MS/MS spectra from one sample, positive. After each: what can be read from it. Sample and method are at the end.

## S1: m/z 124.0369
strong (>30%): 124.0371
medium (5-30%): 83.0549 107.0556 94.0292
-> Ion formula probably C4H7NNaO2+. A better scan would help confirm this. tR 7.3 min.

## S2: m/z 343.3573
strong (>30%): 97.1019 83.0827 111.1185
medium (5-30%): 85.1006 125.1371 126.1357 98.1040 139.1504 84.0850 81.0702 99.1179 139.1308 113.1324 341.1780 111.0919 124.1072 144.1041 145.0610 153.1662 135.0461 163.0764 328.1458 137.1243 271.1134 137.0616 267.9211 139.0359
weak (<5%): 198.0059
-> Ion formula probably C22H47O2+. A better scan would help confirm this. Some main peaks are unassigned, so the spectrum may be mixed. tR 7.3 min.

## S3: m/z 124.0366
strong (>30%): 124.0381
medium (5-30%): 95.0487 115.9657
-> Ion formula probably C4H7NNaO2+. A better scan would help confirm this. tR 7.4 min.

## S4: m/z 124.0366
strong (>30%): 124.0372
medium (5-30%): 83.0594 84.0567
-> Ion formula probably C4H7NNaO2+. A better scan would help confirm this. tR 7.4 min.

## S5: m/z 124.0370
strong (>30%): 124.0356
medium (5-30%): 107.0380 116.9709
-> Ion formula probably C4H7NNaO2+. A better scan would help confirm this. tR 7.4 min.

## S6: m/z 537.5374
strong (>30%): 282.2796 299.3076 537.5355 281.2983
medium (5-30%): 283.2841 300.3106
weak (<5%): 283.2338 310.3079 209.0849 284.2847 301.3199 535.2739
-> The ion is C34H69N2O2+. A better scan would help confirm this. tR 7.4 min.

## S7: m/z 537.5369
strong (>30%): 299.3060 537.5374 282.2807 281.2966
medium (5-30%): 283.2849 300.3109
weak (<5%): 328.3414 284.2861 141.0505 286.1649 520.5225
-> Tentatively N-[2-(hexadecanoylamino)ethyl]hexadecanamide, CCCCCCCCCCCCCCCC(=O)NCCNC(=O)CCCCCCCCCCCCCCC or a related isomer (C34H68N2O2, [M+H]+). Class: Fatty Acyls. tR 7.4 min.
Possible structures for C34H68N2O2 [M+H]+ (probability): N-[2-(hexadecanoylamino)ethyl]hexadecanamide, CCCCCCCCCCCCCCCC(=O)NCCNC(=O)CCCCCCCCCCCCCCC: 65%; not listed: 35%
Fragment ions: m/z 281.2966 C18H37N2+; m/z 282.2807 C18H36NO+; m/z 299.3060 C18H39N2O+; m/z 537.5374 C34H69N2O2+ precursor

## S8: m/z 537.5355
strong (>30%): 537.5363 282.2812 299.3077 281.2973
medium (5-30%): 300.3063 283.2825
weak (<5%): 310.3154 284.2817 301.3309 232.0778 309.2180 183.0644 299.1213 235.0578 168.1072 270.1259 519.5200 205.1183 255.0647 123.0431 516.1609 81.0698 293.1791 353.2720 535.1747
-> The ion is C34H69N2O2+. A better scan would help confirm this. tR 7.5 min.

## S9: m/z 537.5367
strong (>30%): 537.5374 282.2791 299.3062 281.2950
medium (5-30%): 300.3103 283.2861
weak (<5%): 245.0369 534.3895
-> Tentatively N-[2-(hexadecanoylamino)ethyl]hexadecanamide, CCCCCCCCCCCCCCCC(=O)NCCNC(=O)CCCCCCCCCCCCCCC or a related isomer (C34H68N2O2, [M+H]+). Class: Fatty Acyls. tR 7.5 min.
Possible structures for C34H68N2O2 [M+H]+ (probability): N-[2-(hexadecanoylamino)ethyl]hexadecanamide, CCCCCCCCCCCCCCCC(=O)NCCNC(=O)CCCCCCCCCCCCCCC: 66%; not listed: 34%
Fragment ions: m/z 281.2950 C18H37N2+; m/z 282.2791 C18H36NO+; m/z 299.3062 C18H39N2O+; m/z 537.5374 C34H69N2O2+ precursor

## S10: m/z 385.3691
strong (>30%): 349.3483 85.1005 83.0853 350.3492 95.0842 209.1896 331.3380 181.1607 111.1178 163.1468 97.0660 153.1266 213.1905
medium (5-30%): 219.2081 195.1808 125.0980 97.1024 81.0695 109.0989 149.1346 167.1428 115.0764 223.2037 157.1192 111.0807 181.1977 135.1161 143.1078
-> Ion formula probably C24H49O3+. A better scan would help confirm this. tR 7.5 min.

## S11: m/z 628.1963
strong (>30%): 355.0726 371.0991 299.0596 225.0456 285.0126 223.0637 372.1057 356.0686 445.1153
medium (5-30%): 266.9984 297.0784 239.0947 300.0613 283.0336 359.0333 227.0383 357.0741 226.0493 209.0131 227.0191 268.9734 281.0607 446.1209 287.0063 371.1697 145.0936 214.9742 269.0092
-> Likely siloxane background ion. tR 7.6 min.

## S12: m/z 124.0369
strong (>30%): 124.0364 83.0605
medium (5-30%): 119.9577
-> Ion formula probably C4H7NNaO2+. A better scan would help confirm this. tR 7.6 min.

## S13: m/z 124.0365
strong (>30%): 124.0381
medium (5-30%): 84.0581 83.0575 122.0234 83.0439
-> Ion formula probably C4H7NNaO2+. A better scan would help confirm this. tR 7.6 min.

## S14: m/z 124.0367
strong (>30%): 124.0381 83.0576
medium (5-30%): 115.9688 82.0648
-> Ion formula probably C4H7NNaO2+. A better scan would help confirm this. tR 7.6 min.

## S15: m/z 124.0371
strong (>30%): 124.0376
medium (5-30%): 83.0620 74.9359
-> Ion formula probably C4H7NNaO2+. A better scan would help confirm this. tR 7.7 min.

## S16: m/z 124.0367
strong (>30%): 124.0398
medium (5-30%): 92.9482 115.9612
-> Ion formula probably C4H7NNaO2+. A better scan would help confirm this. tR 7.7 min.

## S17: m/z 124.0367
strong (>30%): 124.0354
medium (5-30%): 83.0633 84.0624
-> Ion formula probably C4H7NNaO2+. A better scan would help confirm this. tR 7.7 min.

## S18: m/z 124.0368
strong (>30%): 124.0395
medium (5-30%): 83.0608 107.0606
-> Ion formula probably C4H7NNaO2+. A better scan would help confirm this. tR 7.7 min.

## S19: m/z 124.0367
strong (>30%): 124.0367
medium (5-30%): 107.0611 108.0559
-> Ion formula probably C4H7NNaO2+. A better scan would help confirm this. tR 7.7 min.
